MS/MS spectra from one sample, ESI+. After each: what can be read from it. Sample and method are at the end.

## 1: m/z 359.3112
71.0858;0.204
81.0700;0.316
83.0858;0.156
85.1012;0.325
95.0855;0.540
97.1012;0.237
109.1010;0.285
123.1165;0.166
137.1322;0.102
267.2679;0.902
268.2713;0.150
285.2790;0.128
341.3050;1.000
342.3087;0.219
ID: Probably MG 18:0, C21H42O4, as [M+H]+. Retention time: 16.2 min.
Assigned peaks: 341.3050 = C21H41O3+ (loss of H2O) | 285.2790 = C18H37O2+ (loss of C3H6O2) | 267.2679 = C18H35O+ (loss of C3H8O3) | 137.1322 = C10H17+ | 123.1165 = C9H15+ | 109.1010 = C8H13+ | 97.1012 = C7H13+ | 95.0855 = C7H11+ | 85.1012 = C6H13+ | 83.0858 = C6H11+ | 81.0700 = C6H9+ | 71.0858 = C5H11+

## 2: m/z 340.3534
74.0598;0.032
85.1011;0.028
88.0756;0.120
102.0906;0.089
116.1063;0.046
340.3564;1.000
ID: [M+H]+ of C22H45NO; a weak lead is Docosanamide, CCCCCCCCCCCCCCCCCCCCCC(N)=O or something close to it. Likely class: Fatty Acyls. Retention time: 19.0 min.
Assigned peaks: 340.3564 = C22H46NO+ precursor | 116.1063 = C6H14NO+ | 102.0906 = C5H12NO+ | 88.0756 = C4H10NO+ | 85.1011 = C6H13+ | 74.0598 = C3H8NO+
Possible structures for C22H45NO [M+H]+ (probability): Docosanamide, CCCCCCCCCCCCCCCCCCCCCC(N)=O, p=69% | amylamine-C17:0, CCCCCCCCCCCCCCCCC(=O)NCCCCC, p=3% | something else, p=28%

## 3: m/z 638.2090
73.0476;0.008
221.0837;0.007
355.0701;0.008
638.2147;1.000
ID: Likely siloxane background ion. Retention time: 22.0 min.

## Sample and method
Mass spectrometer: impact
Run type: blank
Project: Burkholderia trimethoprim LB
Tags: Burkholderia, Trimethoprim
